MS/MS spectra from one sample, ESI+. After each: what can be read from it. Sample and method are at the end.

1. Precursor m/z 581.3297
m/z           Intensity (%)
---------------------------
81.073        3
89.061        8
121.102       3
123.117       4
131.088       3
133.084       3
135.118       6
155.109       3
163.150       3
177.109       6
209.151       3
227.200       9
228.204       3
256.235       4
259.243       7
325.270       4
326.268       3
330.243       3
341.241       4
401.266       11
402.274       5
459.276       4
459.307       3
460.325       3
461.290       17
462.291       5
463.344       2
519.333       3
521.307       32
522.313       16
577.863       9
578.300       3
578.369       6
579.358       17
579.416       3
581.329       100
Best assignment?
Best ion formula, uncertain: C31H49O10+. A better scan would help confirm this. RT 6.6 min.

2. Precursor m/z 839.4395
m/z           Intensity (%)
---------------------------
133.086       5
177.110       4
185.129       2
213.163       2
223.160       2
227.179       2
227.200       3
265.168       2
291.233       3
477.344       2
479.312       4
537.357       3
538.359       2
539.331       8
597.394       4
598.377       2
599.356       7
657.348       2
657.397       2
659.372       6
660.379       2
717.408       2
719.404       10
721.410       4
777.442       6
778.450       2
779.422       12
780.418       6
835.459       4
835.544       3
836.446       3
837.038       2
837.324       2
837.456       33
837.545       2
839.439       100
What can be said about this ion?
Best ion formula, uncertain: C41H68NaO16+. A better scan would help confirm this. RT 6.7 min.

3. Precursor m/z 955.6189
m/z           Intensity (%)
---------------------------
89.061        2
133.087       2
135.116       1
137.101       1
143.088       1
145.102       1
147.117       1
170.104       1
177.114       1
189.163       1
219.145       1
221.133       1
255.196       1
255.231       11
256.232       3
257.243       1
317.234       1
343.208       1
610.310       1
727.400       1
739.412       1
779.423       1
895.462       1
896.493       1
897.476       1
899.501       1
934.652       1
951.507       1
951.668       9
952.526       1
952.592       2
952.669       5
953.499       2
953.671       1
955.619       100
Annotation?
Composition C46H92NaO18+; not identified further. Another ion of the same compound would help confirm this. RT 6.7 min.

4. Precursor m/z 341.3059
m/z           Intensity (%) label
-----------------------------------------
79.054        16            C6H7+
81.070        54            C6H9+
83.085        32            C6H11+
85.066        8
87.044        35            C4H7O2+
93.069        18            C7H9+
95.085        62            C7H11+
97.101        33            C7H13+
101.061       19            C5H9O2+
107.085       27            C8H11+
109.100       33
119.088       10
121.101       64            C9H13+
123.118       24
133.101       32
135.116       60            C10H15+
137.132       17            C10H17+
147.115       13
149.130       19
151.150       21
161.133       10            C12H17+
165.166       10
175.147       27            C13H19+
189.164       9
191.180       13
203.178       9
205.194       17
219.211       9
245.228       8
249.261       11
287.274       63            C21H35+ loss of 3 H2O
288.274       19
305.283       48            C21H37O+ loss of 2 H2O
306.288       11
323.296       100
324.297       43
What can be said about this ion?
Likely formula C21H40O3 ([M+H]+, ion C21H41O3+). RT 6.6 min.
Candidates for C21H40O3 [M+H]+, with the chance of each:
  0.27 henicosa-12,15-diene-1,2,4-triol, CCCCCC=CCC=CCCCCCCCC(O)CC(O)CO
  0.05 henicosa-12,15-diene-1,2,3-triol, CCCCCC=CCC=CCCCCCCCCC(O)C(O)CO
  0.68 something else

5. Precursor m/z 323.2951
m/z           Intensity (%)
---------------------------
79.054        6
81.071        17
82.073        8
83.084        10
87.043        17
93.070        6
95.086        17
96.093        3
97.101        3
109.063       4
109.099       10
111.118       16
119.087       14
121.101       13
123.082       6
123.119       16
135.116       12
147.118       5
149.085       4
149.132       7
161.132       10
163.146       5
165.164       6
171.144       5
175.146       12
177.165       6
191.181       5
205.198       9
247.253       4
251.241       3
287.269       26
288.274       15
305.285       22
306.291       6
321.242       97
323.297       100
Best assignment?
Losses from the precursor: H2O to 305.285. By mass alone: 165.164 C12H21+, 149.132 C11H17+, 135.116 C10H15+, 121.101 C9H13+, 93.070 C7H9+, 81.071 C6H9+, 79.054 C6H7+. RT 6.6 min.

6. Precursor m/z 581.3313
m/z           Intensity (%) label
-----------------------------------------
89.060        3             C4H9O2+
95.086        3             C7H11+
119.085       3             C9H11+
131.085       4             C10H11+
133.089       8
133.099       8
138.135       3
175.146       4
177.110       3
189.167       6
227.201       28            C14H27O2+
228.199       5
255.232       10            C16H31O2+
259.243       7             C19H31+
260.253       3
285.264       3
307.264       5             C20H35O2+
308.266       5
309.266       3
325.276       7
341.246       4             C23H33O2+
401.269       22            C25H37O4+
402.273       3
459.321       4
461.288       23            C27H41O6+
462.295       8
519.325       7
521.258       4
521.313       36            C29H45O8+ loss of C2H4O2
522.318       14
577.862       6
578.327       6
578.376       5
579.345       22
579.692       3
581.330       100           precursor
What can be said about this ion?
Best ion formula, uncertain: C31H49O10+. A better scan would help confirm this. RT 6.7 min.

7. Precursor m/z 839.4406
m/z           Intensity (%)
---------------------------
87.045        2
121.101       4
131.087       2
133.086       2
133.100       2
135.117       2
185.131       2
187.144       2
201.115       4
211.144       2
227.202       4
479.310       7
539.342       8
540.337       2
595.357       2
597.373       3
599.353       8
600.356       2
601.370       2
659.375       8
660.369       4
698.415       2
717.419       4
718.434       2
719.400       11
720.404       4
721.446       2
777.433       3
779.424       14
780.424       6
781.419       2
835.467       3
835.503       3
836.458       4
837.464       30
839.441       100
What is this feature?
Best ion formula, uncertain: C41H68NaO16+. A better scan would help confirm this. RT 6.7 min.

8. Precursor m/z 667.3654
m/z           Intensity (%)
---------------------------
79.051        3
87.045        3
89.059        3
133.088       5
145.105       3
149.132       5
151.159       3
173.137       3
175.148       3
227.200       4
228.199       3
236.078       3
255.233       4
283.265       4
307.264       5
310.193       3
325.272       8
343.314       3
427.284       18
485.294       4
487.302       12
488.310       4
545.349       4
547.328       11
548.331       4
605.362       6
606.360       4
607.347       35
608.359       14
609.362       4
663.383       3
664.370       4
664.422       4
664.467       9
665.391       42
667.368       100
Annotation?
Losses from the precursor: C6H12O6 to 487.302. By mass alone: 149.132 C11H17+, 89.059 C4H9O2+. RT 6.6 min.

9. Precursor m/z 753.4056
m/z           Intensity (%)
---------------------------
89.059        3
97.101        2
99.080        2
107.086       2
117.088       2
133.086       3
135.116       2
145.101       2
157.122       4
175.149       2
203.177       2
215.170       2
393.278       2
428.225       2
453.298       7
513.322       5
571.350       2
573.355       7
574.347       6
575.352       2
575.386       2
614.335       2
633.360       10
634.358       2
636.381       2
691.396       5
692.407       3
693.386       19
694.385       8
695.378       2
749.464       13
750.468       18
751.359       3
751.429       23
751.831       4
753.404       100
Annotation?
Losses from the precursor: C2H4O2 to 693.386. By mass alone: 145.101 C11H13+, 135.116 C10H15+, 99.080 C6H11O+, 97.101 C7H13+, 89.059 C4H9O2+. RT 6.6 min.

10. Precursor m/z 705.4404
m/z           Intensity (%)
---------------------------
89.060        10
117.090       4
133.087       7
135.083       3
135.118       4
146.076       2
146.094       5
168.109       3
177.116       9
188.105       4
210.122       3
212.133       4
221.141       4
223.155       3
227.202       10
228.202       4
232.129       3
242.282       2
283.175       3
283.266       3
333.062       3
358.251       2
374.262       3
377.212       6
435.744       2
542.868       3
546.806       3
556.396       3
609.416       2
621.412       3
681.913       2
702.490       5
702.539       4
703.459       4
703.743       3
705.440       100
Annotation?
Best ion formula, uncertain: C36H65O13+. A better scan would help confirm this. RT 6.7 min.

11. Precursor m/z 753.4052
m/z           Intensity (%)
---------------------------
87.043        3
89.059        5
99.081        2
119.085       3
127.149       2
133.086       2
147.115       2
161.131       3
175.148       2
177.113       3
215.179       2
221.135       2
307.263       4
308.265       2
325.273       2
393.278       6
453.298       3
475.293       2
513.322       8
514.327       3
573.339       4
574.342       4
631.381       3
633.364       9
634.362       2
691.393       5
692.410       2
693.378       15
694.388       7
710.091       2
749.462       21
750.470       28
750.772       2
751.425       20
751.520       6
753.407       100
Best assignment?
By mass alone: 119.085 C9H11+. RT 6.6 min.

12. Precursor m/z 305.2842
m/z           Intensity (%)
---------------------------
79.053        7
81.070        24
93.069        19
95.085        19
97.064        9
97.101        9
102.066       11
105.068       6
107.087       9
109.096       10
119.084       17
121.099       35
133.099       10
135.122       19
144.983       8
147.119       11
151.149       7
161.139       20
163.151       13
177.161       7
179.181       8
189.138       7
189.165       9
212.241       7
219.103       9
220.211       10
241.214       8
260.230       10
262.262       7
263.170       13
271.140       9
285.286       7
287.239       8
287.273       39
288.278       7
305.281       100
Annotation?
Losses from the precursor: H2O to 287.273. By mass alone: 102.066 C3H8N3O+, 97.101 C7H13+, 81.070 C6H9+. RT 6.6 min.

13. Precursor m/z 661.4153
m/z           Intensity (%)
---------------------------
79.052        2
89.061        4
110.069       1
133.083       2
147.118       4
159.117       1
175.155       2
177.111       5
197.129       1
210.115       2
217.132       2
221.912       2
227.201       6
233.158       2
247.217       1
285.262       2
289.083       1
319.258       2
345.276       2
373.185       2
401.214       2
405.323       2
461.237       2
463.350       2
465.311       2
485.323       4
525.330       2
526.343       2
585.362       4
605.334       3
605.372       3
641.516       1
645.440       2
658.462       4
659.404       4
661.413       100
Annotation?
Best ion formula, uncertain: C34H61O12+. A better scan would help confirm this. RT 6.7 min.

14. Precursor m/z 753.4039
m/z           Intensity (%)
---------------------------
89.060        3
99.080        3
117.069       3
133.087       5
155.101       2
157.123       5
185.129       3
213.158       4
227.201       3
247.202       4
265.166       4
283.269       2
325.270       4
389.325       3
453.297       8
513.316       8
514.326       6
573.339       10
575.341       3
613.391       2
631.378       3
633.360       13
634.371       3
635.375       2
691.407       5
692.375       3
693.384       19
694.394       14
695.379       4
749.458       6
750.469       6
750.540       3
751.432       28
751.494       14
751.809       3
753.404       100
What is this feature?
Losses from the precursor: C2H4O2 to 693.384, C6H12O6 to 573.339. By mass alone: 157.123 C9H17O2+, 99.080 C6H11O+, 89.060 C4H9O2+. RT 6.7 min.

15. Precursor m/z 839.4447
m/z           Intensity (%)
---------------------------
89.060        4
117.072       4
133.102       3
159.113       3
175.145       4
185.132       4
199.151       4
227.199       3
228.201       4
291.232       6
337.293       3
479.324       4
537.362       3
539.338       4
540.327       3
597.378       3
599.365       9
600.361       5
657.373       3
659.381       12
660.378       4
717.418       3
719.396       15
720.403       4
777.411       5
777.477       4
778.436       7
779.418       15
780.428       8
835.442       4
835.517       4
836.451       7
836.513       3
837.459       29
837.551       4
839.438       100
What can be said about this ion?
Losses from the precursor: C6H12O6 to 659.381. By mass alone: 159.113 C7H15N2O2+, 89.060 C4H9O2+. RT 6.7 min.

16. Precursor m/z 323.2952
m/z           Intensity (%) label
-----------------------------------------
79.054        3             C6H7+
81.069        20            C6H9+
83.086        6             C6H11+
85.065        4             C5H9O+
87.044        11            C4H7O2+
93.069        7             C7H9+
95.084        7
97.063        4
97.101        5             C7H13+
105.070       3             C8H9+
107.085       5             C8H11+
109.100       13            C8H13+
113.058       3
121.102       18            C9H13+
123.116       8             C9H15+
133.101       8
135.117       21            C10H15+
137.130       8
147.118       9
149.134       7
151.109       3
151.148       5             C11H19+
161.133       10            C12H17+
163.148       3             C12H19+
165.161       4
193.197       3
205.197       4
219.210       3
261.268       3
287.278       14
288.276       6
305.285       16
306.287       5
307.296       3
321.242       20
323.296       100           precursor
What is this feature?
Composition C21H39O2+; not identified further. A better scan would help confirm this. RT 6.6 min.

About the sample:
Species: Homo sapiens
MS platform: maXis
Study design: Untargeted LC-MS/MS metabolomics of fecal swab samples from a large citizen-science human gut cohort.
Material: feces
Extract: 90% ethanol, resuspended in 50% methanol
Dataset: AmericanGut3K dataset
